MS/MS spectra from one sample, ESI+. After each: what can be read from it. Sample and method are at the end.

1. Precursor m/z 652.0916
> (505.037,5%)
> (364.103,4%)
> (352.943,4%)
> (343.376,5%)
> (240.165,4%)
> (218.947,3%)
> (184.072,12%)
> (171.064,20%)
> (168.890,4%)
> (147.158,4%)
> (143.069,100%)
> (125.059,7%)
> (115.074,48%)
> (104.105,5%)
By mass alone: 143.069 C7H11O3+, 125.059 C7H9O2+, 115.074 C6H11O2+. No formula scored well. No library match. It comes off at 1103 s.

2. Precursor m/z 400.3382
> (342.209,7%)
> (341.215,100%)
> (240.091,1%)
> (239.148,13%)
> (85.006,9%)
Composition C23H46NO4+; not identified further. This scan alone may not settle the call. Some main peaks are unassigned, so the spectrum may be mixed. It comes off at 1135 s.

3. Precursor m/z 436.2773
> (436.281,6%) [C21H43NO6P+ precursor]
> (388.467,4%)
> (360.924,4%)
> (338.306,6%)
> (313.270,9%)
> (307.874,4%)
> (282.277,75%) [C18H36NO+]
> (264.266,16%) [C18H34N+]
> (244.941,4%)
> (236.006,4%)
> (180.041,8%) [C5H11NO4P+]
> (169.024,8%) [C4H10O5P+]
> (155.009,100%) [C3H8O5P+]
> (124.015,7%) [C2H7NO3P+]
> (123.116,6%) [C9H15+]
> (114.901,3%)
> (112.999,8%) [CH6O4P+]
> (109.100,8%) [C8H13+]
> (104.106,6%) [C5H14NO+]
> (100.111,4%) [C6H14N+]
> (98.984,24%) [H4O4P+]
> (95.085,16%) [C7H11+]
Tentatively the lipid LPE O-16:2 (C21H42NO6P, [M+H]+). Estimated probability 0.66. It comes off at 1132 s.

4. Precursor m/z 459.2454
> (459.245,100%) [C21H41NaO7P+ precursor]
> (415.218,2%) [C19H37NaO6P+ (loss of C2H4O)]
> (335.254,1%)
> (313.271,12%) [C19H37O3+]
> (146.981,16%) [C2H5NaO4P+]
[M+Na]+ of C21H41O7P; a weak lead is C=COP(=O)(O)OCC(O)COC(=O)CCCCCCCCCCCCCCC or something close to it. Likely class: Glycerophospholipids. Estimated probability 0.51. It comes off at 1116 s.
Chance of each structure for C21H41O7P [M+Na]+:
- C=COP(=O)(O)OCC(O)COC(=O)CCCCCCCCCCCCCCC (0.25)
- CCCCCCCCCCCCCCCC(=O)OCC(O)COP1(=O)OCCO1 (in silico) (0.10)
- other (0.65)

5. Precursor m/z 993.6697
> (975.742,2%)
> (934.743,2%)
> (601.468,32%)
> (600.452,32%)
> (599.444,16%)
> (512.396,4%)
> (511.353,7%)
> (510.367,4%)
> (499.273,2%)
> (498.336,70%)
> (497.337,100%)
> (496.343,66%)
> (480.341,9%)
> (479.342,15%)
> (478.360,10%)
Tentative composition C48H101N2O14P2+. The selected precursor is its M+2 isotope peak. Estimated probability 0.66. It comes off at 1101 s.

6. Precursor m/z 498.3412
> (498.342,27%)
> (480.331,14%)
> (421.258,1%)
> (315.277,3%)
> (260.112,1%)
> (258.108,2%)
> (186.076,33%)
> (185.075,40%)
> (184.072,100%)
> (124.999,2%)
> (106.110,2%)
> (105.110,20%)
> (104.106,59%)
Tentative composition C24H51NO7P+. The selected precursor is its M+2 isotope peak. Estimated probability 0.74. It comes off at 1100 s.

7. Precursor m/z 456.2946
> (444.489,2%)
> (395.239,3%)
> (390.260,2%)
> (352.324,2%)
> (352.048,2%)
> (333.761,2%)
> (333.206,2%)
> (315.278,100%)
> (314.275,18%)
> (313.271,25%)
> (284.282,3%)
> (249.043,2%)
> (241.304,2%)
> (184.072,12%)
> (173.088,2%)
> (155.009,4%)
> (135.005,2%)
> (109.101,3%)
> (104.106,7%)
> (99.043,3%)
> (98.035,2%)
Losses from the precursor: C2H8NO4P to 315.278. By mass alone: 104.106 C5H14NO+. Ranked ion formulas (unconfirmed): C24H43ClN3O3+, score 0.08. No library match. It comes off at 1130 s.

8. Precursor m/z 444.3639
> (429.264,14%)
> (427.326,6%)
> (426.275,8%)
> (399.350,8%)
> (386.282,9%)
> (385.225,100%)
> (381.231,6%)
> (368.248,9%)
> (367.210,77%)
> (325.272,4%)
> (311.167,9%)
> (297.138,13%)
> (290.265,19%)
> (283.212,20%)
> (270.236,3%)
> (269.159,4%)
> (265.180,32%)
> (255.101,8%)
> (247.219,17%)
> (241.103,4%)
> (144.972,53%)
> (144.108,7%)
Tentative composition C25H50NO5+. This scan alone may not settle the call. It comes off at 1139 s.

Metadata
Species: Mus musculus
Method: LC-MS/MS lipidomics, HSS T3 column, Velos Orbitrap, positive mode
Strain: C57BL/6J
Material: lung
Title: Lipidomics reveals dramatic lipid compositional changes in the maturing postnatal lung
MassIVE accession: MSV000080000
